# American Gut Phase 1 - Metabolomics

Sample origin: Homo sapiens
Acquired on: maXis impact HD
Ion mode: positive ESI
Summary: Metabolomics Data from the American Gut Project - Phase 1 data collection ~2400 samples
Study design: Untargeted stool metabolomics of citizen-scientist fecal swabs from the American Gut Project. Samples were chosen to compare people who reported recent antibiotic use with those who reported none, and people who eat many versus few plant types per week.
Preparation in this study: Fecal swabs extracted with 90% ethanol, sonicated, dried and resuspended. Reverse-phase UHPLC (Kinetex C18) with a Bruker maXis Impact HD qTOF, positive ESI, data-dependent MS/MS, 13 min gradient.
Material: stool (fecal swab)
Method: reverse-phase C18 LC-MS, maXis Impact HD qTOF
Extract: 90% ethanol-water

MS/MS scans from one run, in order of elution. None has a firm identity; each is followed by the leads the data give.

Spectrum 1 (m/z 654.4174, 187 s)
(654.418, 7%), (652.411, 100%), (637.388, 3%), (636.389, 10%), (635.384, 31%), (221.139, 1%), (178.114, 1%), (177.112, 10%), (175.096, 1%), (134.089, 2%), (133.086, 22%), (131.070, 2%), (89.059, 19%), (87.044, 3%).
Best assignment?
Tentatively HO-PEG14-OH, OCCOCCOCCOCCOCCOCCOCCOCCOCCOCCOCCOCCOCCOCCO (C28H58O15, [M+NH4]+). What was isolated is the M+2 isotope of that ion.

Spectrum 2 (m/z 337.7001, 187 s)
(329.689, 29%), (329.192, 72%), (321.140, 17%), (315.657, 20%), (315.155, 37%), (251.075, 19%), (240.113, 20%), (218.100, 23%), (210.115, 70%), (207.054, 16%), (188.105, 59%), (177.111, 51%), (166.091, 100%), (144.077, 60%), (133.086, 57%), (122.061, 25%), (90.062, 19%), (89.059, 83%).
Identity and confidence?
Low-mass fragments fit 133.086 C6H13O3+, 89.059 C4H9O2+. Possible markers: 133.086 (polyethylene glycol unit), 89.059 (polyethylene glycol unit).

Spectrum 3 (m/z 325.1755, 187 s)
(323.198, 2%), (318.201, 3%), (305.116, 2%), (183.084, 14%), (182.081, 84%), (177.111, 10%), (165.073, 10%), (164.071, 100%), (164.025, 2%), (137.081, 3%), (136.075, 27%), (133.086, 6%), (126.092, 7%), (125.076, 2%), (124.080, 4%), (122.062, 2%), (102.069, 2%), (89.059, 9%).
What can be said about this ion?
Tentative composition C16H25N2O5+. Another ion of the same compound would help confirm this.
Assigned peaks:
  89.059 = C4H9O2+
  126.092 = C7H12NO+
  133.086 = C6H13O3+
  136.075 = C8H10NO+
  164.071 = C9H10NO2+
  177.111 = C8H17O4+
  182.081 = C9H12NO3+

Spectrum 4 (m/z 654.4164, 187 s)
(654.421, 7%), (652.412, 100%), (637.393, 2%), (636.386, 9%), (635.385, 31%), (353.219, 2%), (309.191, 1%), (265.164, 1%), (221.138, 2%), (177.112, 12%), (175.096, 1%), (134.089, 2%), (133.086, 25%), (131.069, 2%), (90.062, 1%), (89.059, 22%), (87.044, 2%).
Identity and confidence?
Tentatively HO-PEG14-OH, OCCOCCOCCOCCOCCOCCOCCOCCOCCOCCOCCOCCOCCOCCO (C28H58O15, [M+NH4]+). What was isolated is the M+2 isotope of that ion.

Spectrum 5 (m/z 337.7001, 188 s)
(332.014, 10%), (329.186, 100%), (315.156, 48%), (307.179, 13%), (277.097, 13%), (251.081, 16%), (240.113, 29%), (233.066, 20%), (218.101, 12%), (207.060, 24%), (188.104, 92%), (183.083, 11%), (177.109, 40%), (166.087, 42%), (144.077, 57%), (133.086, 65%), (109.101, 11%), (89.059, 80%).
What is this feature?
Low-mass fragments fit 133.086 C6H13O3+, 109.101 C8H13+, 89.059 C4H9O2+. Possible markers: 133.086 (polyethylene glycol unit), 89.059 (polyethylene glycol unit).

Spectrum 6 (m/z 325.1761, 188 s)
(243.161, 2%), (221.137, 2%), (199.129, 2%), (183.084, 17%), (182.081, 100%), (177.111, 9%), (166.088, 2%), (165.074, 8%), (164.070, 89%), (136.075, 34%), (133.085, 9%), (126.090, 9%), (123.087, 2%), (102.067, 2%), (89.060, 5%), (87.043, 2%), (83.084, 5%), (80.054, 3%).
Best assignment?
Tentative composition C16H25N2O5+. Another ion of the same compound would help confirm this.
Assigned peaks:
  89.060 = C4H9O2+
  126.090 = C7H12NO+
  133.085 = C6H13O3+
  136.075 = C8H10NO+
  164.070 = C9H10NO2+
  182.081 = C9H12NO3+

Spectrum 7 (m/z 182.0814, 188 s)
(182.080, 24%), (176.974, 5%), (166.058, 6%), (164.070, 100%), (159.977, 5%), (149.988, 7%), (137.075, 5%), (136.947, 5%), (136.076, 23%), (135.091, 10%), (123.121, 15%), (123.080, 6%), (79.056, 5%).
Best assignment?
Ion C9H12NO3+, likely [M+H]+ of C9H11NO3; structure open.
Assigned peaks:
  123.080 = C8H11O+ (loss of CHNO2)
  136.076 = C8H10NO+ (loss of CH2O2)
  164.070 = C9H10NO2+ (loss of H2O)
  182.080 = precursor
Candidates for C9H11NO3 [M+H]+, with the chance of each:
  CC1=C(C=O)C(=O)N2CCCC12O (0.07)
  CN1C(=O)C2C3CCC(O3)C2C1=O (0.06)
  other (0.87)

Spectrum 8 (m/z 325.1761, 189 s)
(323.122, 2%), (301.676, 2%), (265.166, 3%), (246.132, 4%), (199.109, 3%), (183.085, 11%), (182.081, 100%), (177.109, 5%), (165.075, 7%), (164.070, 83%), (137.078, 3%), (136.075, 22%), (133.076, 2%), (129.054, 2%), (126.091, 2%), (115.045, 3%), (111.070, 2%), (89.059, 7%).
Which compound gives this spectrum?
Tentative composition C16H25N2O5+. Another ion of the same compound would help confirm this.
Assigned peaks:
  89.059 = C4H9O2+
  136.075 = C8H10NO+
  164.070 = C9H10NO2+
  182.081 = C9H12NO3+

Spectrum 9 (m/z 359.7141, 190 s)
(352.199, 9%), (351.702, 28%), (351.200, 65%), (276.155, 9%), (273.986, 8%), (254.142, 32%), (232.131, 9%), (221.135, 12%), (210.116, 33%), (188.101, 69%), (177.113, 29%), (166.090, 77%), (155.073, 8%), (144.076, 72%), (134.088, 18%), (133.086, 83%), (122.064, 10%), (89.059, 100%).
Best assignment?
Low-mass fragments fit 144.076 C5H10N3O2+, 133.086 C6H13O3+, 89.059 C4H9O2+. Possible markers: 133.086 (polyethylene glycol unit), 89.059 (polyethylene glycol unit).

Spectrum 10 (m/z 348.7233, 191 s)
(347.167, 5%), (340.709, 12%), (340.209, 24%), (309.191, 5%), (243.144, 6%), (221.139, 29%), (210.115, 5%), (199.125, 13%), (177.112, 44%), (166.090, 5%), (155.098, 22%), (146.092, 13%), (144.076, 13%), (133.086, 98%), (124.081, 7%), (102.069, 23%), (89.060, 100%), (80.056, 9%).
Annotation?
Low-mass fragments fit 133.086 C6H13O3+, 89.060 C4H9O2+. Possible markers: 133.086 (polyethylene glycol unit), 89.060 (polyethylene glycol unit).

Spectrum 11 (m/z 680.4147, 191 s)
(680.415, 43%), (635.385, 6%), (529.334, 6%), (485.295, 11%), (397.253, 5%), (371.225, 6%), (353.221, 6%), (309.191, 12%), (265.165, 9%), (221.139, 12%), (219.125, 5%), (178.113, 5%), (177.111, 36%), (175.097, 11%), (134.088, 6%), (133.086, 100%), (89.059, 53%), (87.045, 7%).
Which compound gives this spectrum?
Low-mass fragments fit 133.086 C6H13O3+, 89.059 C4H9O2+, 87.045 C4H7O2+. Possible markers: 133.086 (polyethylene glycol unit), 89.059 (polyethylene glycol unit).

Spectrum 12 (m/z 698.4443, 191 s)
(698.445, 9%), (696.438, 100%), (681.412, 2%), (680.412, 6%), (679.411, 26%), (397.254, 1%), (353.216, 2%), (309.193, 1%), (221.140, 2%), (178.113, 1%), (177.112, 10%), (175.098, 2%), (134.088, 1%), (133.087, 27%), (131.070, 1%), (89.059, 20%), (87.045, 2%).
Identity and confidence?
Tentatively HO-PEG15-OH, OCCOCCOCCOCCOCCOCCOCCOCCOCCOCCOCCOCCOCCOCCOCCO (C30H62O16, [M+NH4]+). What was isolated is the M+2 isotope of that ion.

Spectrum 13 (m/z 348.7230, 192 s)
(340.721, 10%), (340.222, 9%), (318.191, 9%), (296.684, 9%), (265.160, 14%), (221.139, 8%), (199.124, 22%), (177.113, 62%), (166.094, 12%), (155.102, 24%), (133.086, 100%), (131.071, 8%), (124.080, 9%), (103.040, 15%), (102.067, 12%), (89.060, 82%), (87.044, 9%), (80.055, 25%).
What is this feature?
Low-mass fragments fit 133.086 C6H13O3+, 89.060 C4H9O2+, 87.044 C4H7O2+. Possible markers: 133.086 (polyethylene glycol unit), 89.060 (polyethylene glycol unit).

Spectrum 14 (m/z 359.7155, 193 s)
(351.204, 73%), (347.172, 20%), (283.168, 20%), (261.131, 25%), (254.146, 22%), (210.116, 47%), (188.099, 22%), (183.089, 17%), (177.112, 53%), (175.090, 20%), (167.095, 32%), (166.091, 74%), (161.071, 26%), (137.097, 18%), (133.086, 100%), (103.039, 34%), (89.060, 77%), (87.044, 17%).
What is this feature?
Low-mass fragments fit 137.097 C9H13O+, 133.086 C6H13O3+, 103.039 C4H7O3+, 89.060 C4H9O2+, 87.044 C4H7O2+. Possible markers: 133.086 (polyethylene glycol unit), 89.060 (polyethylene glycol unit).

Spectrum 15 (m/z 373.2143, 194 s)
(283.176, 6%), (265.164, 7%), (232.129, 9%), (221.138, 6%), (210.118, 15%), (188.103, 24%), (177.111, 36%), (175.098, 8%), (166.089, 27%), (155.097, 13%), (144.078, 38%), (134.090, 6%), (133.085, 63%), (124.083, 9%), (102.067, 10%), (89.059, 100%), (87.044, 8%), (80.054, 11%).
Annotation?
Reads as magnesium adduct ion (MgC11H33N4O8+).
